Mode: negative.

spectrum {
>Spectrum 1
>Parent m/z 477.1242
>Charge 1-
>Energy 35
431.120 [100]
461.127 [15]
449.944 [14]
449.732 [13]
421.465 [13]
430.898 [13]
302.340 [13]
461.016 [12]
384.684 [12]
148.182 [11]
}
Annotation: Ion formula probably C19H25O14-. Some main peaks are unassigned, so the spectrum may be mixed. Eluted at 1780 s.

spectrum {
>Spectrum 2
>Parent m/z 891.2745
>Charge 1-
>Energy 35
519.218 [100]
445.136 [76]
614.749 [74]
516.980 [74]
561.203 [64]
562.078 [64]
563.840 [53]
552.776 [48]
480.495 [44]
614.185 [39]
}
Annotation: Ion formula probably C38H51O24-. This scan alone may not settle the call. Eluted at 2037 s.

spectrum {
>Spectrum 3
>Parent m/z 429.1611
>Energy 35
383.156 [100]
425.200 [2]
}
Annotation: Neutral losses: CH2O2 to 383.156. Formula candidates: C29H21N2O2-, score 0.45. Eluted at 1592 s.

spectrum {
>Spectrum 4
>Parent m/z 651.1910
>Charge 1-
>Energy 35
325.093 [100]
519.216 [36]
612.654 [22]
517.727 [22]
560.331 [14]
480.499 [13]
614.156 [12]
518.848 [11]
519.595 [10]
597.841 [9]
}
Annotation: Ion formula probably C30H35O16-. This scan alone may not settle the call. Some main peaks are unassigned, so the spectrum may be mixed. Eluted at 2167 s.

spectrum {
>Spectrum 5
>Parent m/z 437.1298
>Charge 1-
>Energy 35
391.125 [100] [C16H23O11-]
393.049 [17]
425.184 [9]
290.886 [8]
413.219 [5]
394.961 [5]
390.800 [5]
325.149 [5]
413.368 [5]
231.982 [5]
}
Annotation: Ion formula probably C17H25O13-. Eluted at 1892 s.

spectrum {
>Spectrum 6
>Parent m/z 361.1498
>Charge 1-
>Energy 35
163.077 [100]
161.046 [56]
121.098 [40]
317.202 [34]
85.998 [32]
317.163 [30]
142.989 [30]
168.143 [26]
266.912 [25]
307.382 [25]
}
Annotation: Ion formula probably C16H25O9-. Some main peaks are unassigned, so the spectrum may be mixed. Eluted at 2009 s.

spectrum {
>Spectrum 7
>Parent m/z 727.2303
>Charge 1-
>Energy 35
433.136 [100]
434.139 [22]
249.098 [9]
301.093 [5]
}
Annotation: Formula candidates: C40H40O11P-, score 0.34. Eluted at 1747 s.

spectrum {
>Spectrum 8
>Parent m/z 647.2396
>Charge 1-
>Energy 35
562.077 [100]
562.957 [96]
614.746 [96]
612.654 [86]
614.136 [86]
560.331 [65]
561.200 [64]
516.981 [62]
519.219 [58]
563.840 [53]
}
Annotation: Ion formula probably C25H43O19-. Some main peaks are unassigned, so the spectrum may be mixed. Eluted at 1669 s.

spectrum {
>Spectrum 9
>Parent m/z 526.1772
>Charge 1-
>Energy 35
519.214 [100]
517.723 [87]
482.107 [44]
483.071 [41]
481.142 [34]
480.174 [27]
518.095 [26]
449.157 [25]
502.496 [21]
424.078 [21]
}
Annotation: Ion formula probably C20H32NO15-. Some main peaks are unassigned, so the spectrum may be mixed. Eluted at 1381 s.

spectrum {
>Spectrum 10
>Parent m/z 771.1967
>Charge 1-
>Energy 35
609.148 [100] [C27H29O16-]
591.135 [35] [C27H27O15-]
750.215 [20]
562.076 [18]
614.745 [18]
562.959 [16]
552.736 [11]
674.487 [11]
518.467 [10]
677.025 [10]
}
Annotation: Ion formula probably C33H39O21-. Eluted at 1954 s.

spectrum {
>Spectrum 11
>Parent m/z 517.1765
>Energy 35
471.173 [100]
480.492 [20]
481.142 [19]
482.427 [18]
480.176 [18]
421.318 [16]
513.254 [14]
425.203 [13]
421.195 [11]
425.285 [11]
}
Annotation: Ion formula probably C19H33O16-. Some main peaks are unassigned, so the spectrum may be mixed. Eluted at 1607 s.

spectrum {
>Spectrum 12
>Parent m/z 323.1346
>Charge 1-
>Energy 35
143.035 [100] [C6H7O4-]
323.135 [44] [C13H23O9- precursor]
149.046 [36] [C5H9O5-]
119.035 [29] [C4H7O4-]
113.024 [26] [C5H5O3-]
131.035 [24] [C5H7O4-]
161.045 [22] [C6H9O5-]
179.056 [21] [C6H11O6-]
161.082 [17] [C7H13O4-]
101.024 [12] [C4H5O3-]
}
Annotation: Likely formula C13H24O9 ([M-H]-, ion C13H23O9-). Eluted at 2090 s.

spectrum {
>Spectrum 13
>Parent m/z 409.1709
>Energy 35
363.166 [100] [C16H27O9-]
}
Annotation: Ion formula probably C17H29O11-. Eluted at 1776 s.

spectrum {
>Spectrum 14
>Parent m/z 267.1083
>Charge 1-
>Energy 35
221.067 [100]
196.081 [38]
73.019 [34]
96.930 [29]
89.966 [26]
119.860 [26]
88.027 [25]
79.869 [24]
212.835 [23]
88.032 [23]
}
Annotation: Ion formula probably C10H19O8-. This scan alone may not settle the call. Some main peaks are unassigned, so the spectrum may be mixed. Eluted at 1611 s.

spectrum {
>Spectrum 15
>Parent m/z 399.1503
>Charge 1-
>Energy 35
353.145 [100] [C14H25O10-]
}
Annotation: Ion formula probably C15H27O12-. Eluted at 1655 s.

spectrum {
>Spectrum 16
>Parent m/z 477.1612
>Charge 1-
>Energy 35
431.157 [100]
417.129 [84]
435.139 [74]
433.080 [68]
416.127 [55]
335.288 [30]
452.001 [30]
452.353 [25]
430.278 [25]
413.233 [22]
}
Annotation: Ion formula probably C20H29O13-. Another ion of the same compound would help confirm this. Some main peaks are unassigned, so the spectrum may be mixed. Eluted at 1984 s.

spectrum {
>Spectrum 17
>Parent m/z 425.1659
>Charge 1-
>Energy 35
379.161 [100] [C16H27O10-]
380.164 [12]
407.156 [2]
}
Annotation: Ion formula probably C17H29O12-. Eluted at 2126 s.

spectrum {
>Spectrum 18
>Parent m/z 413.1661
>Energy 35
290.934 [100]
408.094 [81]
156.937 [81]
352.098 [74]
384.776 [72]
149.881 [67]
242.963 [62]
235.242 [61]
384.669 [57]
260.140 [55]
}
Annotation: Ion formula probably C16H29O12-. Another ion of the same compound would help confirm this. Some main peaks are unassigned, so the spectrum may be mixed. Eluted at 2048 s.

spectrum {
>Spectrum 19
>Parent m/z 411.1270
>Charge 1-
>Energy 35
144.030 [100] [C5H6NO4- from *C(=O)NC(C(=O)O)C(C)O]
279.144 [14]
355.990 [13]
325.134 [11]
146.194 [9]
155.941 [9]
295.144 [8]
404.127 [8]
390.064 [7]
167.209 [7]
}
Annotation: Likely N6-Threonylcarbamoyladenosine, CC(O)C(NC(=O)Nc1ncnc2c1ncn2C1OC(CO)C(O)C1O)C(=O)O (C15H20N6O8, [M-H]-). Eluted at 1958 s.
Structure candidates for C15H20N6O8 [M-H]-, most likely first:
- N6-Threonylcarbamoyladenosine, CC(O)C(NC(=O)Nc1ncnc2c1ncn2C1OC(CO)C(O)C1O)C(=O)O: 0.85
- other: 0.15

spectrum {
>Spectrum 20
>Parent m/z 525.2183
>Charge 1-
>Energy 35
479.215 [100] [C21H35O12-]
519.216 [24]
517.722 [22]
482.103 [8]
209.880 [6]
519.596 [6]
299.324 [5]
519.463 [4]
163.874 [4]
479.334 [4]
}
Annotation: Ion formula probably C22H37O14-. Eluted at 1929 s.

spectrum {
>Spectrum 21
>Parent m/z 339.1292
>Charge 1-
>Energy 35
207.087 [100] [C8H15O6-]
161.046 [24] [C6H9O5-]
}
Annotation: Likely formula C13H24O10 ([M-H]-, ion C13H23O10-). Likely class: Organooxygen compounds. Eluted at 1551 s.
Structure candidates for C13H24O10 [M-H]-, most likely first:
- Gaultherioside, CCOC1OC(COC2OCC(O)C(O)C2O)C(O)C(O)C1O: 0.06
- CCOC1OC(COC2OCC(O)(CO)C2O)C(O)C(O)C1O (in silico): 0.06
- other: 0.88

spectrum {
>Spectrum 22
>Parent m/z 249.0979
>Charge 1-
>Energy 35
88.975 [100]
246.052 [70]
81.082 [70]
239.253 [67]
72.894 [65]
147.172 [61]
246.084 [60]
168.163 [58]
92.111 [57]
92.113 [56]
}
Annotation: Ion formula probably C10H17O7-. Some main peaks are unassigned, so the spectrum may be mixed. Eluted at 1736 s.

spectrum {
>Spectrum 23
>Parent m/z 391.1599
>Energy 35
345.155 [100] [C16H25O8-]
161.046 [22] [C6H9O5-]
320.832 [3]
320.812 [3]
125.035 [3]
125.017 [3]
239.042 [3]
152.803 [3]
126.122 [3]
102.088 [2]
}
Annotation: Ion formula probably C17H27O10-. Eluted at 1918 s.

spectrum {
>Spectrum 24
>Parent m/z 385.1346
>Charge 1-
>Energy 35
341.109 [100] [C12H21O11-]
340.134 [4]
341.136 [4]
325.152 [3]
317.239 [2]
}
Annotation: Composition C14H25O12-; not identified further. This scan alone may not settle the call. Eluted at 1543 s.

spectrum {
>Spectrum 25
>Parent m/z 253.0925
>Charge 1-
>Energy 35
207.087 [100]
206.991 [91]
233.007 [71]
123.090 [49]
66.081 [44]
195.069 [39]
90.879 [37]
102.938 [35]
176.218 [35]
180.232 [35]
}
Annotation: Ion formula probably C9H17O8-. Some main peaks are unassigned, so the spectrum may be mixed. Eluted at 1422 s.

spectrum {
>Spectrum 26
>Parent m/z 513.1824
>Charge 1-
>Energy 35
351.130 [100] [C14H23O10-]
373.045 [81]
189.077 [27] [C8H13O5-]
291.109 [19] [C12H19O8-]
467.214 [6]
231.088 [5] [C10H15O6-]
225.008 [4]
374.049 [4]
341.109 [3]
261.098 [2]
}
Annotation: Likely formula C20H34O15 ([M-H]-, ion C20H33O15-). Eluted at 1762 s.

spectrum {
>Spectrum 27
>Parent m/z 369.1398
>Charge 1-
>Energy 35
161.046 [100] [C6H9O5-]
207.088 [74] [C8H15O6-]
280.998 [30]
237.098 [29] [C9H17O7-]
323.098 [20] [C12H19O10-]
188.992 [16]
323.058 [14]
280.904 [10]
219.921 [10]
219.894 [10]
}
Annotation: Ion formula probably C14H25O11-. Eluted at 1433 s.

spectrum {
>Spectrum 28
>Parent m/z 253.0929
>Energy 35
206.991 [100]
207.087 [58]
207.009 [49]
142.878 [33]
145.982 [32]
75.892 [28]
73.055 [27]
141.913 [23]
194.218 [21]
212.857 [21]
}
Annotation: Ion formula probably C9H17O8-. Some main peaks are unassigned, so the spectrum may be mixed. Eluted at 1900 s.

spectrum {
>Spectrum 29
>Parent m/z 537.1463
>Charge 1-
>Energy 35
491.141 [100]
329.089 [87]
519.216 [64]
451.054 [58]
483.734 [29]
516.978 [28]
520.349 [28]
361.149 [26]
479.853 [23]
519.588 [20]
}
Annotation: Ion formula probably C21H29O16-. Some main peaks are unassigned, so the spectrum may be mixed. Eluted at 1889 s.

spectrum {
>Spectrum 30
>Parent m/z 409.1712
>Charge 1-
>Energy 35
369.141 [100] [C14H25O11-]
351.130 [20] [C14H23O10-]
}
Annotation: Composition C17H29O11-; not identified further. This scan alone may not settle the call. Eluted at 1644 s.

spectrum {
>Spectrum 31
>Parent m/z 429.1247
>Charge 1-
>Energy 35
383.120 [100] [C14H23O12-]
}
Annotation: Ion formula probably C15H25O14-. Eluted at 1418 s.

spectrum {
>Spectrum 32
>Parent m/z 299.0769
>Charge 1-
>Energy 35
137.024 [100] [C7H5O3-]
138.028 [6]
}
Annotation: Likely formula C13H16O8 ([M-H]-, ion C13H15O8-). Eluted at 2094 s.

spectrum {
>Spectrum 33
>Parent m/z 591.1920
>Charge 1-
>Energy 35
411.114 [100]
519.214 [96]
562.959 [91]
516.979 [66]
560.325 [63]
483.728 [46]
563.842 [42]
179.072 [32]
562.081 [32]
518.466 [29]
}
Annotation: Ion formula probably C25H35O16-. Some main peaks are unassigned, so the spectrum may be mixed. Eluted at 2017 s.

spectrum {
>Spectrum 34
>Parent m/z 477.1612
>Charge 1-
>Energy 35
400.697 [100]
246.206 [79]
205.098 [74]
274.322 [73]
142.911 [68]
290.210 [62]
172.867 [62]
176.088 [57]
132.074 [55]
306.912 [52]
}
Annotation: Ion formula probably C20H29O13-. Another ion of the same compound would help confirm this. Some main peaks are unassigned, so the spectrum may be mixed. Eluted at 2005 s.

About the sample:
Listed for the study as a whole: Petroselinum crispum, blank sample
Instrument: LTQ-FT (Thermo Fisher Scientific)
Run details: cultivar: Paramount; tissue: root; organism: Petroselinum crispum
Dataset: LC-MS analysis of parsley
Accession: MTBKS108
